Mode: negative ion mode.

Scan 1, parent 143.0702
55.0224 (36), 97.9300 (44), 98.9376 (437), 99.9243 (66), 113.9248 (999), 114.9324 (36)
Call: Reads as inorganic or metal-containing ion. The spectrum may be mixed. Retention time: 5.2 min. CE 21.5.

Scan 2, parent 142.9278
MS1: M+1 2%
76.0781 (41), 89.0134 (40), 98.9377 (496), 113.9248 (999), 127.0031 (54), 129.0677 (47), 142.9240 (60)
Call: Reads as inorganic or metal-containing ion. Retention time: 5.2 min. CE 21.5.

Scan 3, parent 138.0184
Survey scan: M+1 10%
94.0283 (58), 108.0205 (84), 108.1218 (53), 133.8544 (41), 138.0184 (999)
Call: Reads as inorganic or metal-containing ion. A better scan would help confirm this. Retention time: 5.2 min. CE 21.5.

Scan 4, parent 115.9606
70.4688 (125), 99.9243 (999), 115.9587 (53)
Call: Reads as inorganic or metal-containing ion. A better scan would help confirm this. The spectrum may be mixed. Retention time: 5.2 min. CE 21.5.

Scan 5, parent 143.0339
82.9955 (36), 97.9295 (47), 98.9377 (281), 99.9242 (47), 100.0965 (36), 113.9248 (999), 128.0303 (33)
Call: Reads as inorganic or metal-containing ion. The spectrum may be mixed. Retention time: 5.2 min. CE 21.5.

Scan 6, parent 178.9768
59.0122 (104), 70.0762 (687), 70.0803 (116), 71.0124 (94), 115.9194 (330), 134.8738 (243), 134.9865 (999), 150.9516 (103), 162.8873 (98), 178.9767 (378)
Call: Reads as inorganic or metal-containing ion. The spectrum may be mixed. Retention time: 5.2 min. CE 21.5.

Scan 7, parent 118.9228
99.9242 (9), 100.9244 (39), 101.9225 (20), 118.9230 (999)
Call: Reads as inorganic or metal-containing ion. Retention time: 5.2 min. CE 21.5.

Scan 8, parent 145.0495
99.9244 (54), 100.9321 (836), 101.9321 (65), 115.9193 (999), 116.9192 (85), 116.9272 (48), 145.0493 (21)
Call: Reads as inorganic or metal-containing ion. The spectrum may be mixed. Retention time: 5.3 min. CE 21.5.

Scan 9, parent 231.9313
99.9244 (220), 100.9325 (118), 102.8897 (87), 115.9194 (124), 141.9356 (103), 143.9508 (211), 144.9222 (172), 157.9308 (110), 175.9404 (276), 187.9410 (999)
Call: Reads as inorganic or metal-containing ion. Retention time: 5.3 min. CE 21.5.

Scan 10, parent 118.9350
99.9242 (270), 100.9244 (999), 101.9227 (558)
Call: Reads as inorganic or metal-containing ion. A better scan would help confirm this. The spectrum may be mixed. Retention time: 5.3 min. CE 21.5.

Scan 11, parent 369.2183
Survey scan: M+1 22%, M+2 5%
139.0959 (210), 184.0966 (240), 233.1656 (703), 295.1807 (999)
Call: Ion formula probably C22H29N2O3-. A better scan would help confirm this. Retention time: 5.3 min. CE 21.5.
Peaks: 295.1807: C19H23N2O- (C3H6O2 lost); 233.1656: C14H21N2O-

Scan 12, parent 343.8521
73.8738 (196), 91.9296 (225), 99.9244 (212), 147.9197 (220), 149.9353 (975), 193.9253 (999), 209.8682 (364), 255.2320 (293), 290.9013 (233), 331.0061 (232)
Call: Reads as inorganic or metal-containing ion. Retention time: 5.3 min. CE 21.5.

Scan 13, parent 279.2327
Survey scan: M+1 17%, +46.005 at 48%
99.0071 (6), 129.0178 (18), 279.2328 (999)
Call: Ion formula probably C18H31O2-. A better scan would help confirm this. Retention time: 5.3 min. CE 21.5.

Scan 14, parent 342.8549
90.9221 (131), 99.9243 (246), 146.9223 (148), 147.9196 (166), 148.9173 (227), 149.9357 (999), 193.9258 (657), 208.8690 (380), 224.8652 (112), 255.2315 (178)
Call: Reads as inorganic or metal-containing ion. Retention time: 5.3 min. CE 21.5.

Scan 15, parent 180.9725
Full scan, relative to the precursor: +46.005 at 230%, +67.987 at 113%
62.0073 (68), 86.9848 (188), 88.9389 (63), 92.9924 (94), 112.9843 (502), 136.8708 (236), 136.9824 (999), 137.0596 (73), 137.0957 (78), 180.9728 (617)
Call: Reads as inorganic or metal-containing ion. Retention time: 5.4 min. CE 21.5.

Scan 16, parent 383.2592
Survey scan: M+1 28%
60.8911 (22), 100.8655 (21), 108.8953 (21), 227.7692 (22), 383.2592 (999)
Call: Ion formula probably C25H35O3-. Retention time: 5.4 min. CE 21.5.

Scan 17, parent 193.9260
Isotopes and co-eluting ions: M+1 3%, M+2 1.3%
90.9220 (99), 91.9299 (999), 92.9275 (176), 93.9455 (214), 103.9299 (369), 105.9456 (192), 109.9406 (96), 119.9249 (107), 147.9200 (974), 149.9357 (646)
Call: Reads as inorganic or metal-containing ion. Retention time: 5.4 min. CE 21.5.

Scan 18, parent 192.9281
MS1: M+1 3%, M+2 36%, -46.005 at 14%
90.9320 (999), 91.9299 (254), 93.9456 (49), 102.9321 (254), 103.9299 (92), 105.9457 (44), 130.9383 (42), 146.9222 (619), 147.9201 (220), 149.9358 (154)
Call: Reads as inorganic or metal-containing ion. Retention time: 5.4 min. CE 21.5.

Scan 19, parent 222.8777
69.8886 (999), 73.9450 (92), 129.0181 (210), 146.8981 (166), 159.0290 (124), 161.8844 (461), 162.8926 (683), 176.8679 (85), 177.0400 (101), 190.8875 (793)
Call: Reads as inorganic or metal-containing ion. Retention time: 5.4 min. CE 21.5.

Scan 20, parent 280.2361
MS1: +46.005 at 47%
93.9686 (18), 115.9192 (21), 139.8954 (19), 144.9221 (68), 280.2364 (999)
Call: Ion formula probably C18H31O2-. What was isolated is the M+1 isotope of that ion. Retention time: 5.4 min. CE 21.5.

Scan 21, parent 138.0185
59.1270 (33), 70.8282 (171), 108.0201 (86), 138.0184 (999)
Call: Reads as inorganic or metal-containing ion. A better scan would help confirm this. Retention time: 5.4 min. CE 21.5.

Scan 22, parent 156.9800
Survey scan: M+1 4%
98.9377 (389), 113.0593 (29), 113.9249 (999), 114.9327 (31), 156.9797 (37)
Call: Reads as inorganic or metal-containing ion. Retention time: 5.4 min. CE 21.5.

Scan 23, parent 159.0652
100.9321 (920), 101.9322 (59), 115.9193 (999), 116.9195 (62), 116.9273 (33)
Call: Reads as inorganic or metal-containing ion. The spectrum may be mixed. Retention time: 5.4 min. CE 21.5.

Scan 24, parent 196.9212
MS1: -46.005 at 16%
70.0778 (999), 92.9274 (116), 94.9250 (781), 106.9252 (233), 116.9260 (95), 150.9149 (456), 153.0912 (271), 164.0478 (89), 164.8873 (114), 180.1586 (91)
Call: Reads as inorganic or metal-containing ion. Retention time: 5.4 min. CE 21.5.

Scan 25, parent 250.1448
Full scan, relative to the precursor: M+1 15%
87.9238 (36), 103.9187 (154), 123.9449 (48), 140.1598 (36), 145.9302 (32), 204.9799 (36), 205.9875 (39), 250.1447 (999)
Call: Reads as inorganic or metal-containing ion. Retention time: 5.4 min. CE 21.5.

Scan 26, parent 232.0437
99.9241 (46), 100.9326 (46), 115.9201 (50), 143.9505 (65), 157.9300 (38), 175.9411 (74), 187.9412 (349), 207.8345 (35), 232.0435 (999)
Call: Reads as inorganic or metal-containing ion. The spectrum may be mixed. Retention time: 5.5 min. CE 21.5.

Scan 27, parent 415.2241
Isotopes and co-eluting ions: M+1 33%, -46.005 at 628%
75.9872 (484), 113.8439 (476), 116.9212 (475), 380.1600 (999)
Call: Ion formula probably C23H31N2O5-. Another ion of the same compound would help confirm this. Much of the strong signal is not assigned to this ion. Retention time: 5.5 min. CE 21.5.

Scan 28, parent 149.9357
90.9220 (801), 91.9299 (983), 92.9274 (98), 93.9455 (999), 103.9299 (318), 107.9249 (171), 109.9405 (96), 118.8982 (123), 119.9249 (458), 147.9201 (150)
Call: Reads as inorganic or metal-containing ion. Retention time: 5.5 min. CE 21.5.

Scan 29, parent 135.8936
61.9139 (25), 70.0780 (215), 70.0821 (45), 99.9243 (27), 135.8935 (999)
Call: Reads as inorganic or metal-containing ion. A better scan would help confirm this. Retention time: 5.5 min. CE 21.5.

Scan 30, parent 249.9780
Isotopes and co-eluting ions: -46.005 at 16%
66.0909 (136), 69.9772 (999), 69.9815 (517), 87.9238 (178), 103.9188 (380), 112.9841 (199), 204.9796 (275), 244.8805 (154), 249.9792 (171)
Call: Reads as inorganic or metal-containing ion. Retention time: 5.5 min. CE 21.5.

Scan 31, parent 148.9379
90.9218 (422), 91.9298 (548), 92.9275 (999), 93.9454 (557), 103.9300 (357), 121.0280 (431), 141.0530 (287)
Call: Reads as inorganic or metal-containing ion. The spectrum may be mixed. Retention time: 5.5 min. CE 21.5.

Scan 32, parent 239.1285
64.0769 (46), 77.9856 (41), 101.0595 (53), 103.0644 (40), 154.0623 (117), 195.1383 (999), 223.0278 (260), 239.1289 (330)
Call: Ion C13H19O4-, likely [M-H]- of C13H20O4; structure open. A better scan would help confirm this. Retention time: 5.5 min. CE 21.5.
Structure candidates for C13H20O4 [M-H]-, most likely first: CC(C)CC(=O)C1=C(O)C(CC(C)C)OC1=O: 6%; CC(C)(C)C(=O)C1(O)OC(=O)C=C1C(C)(C)C (in silico): 6%; other: 88%
Peaks: 239.1289: C13H19O4- precursor; 195.1383: C12H19O2- (CO2 lost)

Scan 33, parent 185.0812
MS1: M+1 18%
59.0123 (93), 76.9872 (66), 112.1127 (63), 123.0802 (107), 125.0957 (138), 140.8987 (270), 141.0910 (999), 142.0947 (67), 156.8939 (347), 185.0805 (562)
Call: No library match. Formula: undetermined. Precursor loses CO2 to 141.0910. Retention time: 5.5 min. CE 21.5.

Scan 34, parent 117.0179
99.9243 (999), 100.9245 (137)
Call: Reads as inorganic or metal-containing ion. A better scan would help confirm this. The spectrum may be mixed. Retention time: 5.5 min. CE 21.5.

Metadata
Species: Solanum lycopersicum
Acquired on: Thermo Q Exactive Plus Orbitrap
Study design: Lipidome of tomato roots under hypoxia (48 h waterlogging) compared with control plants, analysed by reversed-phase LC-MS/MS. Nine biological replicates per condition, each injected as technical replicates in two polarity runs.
Treatment: hypoxia (48 h waterlogging)
Extract: isopropanol/chloroform/methanol lipid extraction
Material: roots
Method: C30 reversed phase, negative mode
Strain: Moneymaker
Data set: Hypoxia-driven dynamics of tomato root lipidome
